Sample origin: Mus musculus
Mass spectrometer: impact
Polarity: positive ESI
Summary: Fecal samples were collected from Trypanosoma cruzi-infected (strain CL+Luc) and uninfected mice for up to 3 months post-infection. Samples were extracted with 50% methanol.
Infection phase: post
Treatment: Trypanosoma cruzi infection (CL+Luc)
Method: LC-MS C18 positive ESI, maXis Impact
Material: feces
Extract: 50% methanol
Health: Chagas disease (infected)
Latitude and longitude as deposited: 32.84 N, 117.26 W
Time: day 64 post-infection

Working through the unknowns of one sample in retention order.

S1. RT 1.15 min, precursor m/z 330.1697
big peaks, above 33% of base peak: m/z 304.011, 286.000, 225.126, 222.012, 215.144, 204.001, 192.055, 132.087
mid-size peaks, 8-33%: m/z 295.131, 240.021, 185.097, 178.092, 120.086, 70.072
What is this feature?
Neutral losses: H2O + NH3 to 295.131.

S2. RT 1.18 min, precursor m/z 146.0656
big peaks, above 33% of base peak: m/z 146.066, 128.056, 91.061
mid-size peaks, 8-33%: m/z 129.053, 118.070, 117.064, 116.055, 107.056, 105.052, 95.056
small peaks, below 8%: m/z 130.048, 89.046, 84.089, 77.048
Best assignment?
Best ion formula, uncertain: C6H12NOS+. A better scan would help confirm this.

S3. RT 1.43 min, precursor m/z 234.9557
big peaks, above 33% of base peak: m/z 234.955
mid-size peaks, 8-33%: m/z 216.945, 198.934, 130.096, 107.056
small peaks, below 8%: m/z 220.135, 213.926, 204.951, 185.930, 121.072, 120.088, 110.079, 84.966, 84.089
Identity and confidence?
Reads as inorganic or metal-containing ion. A better scan would help confirm this. (p = 0.78)
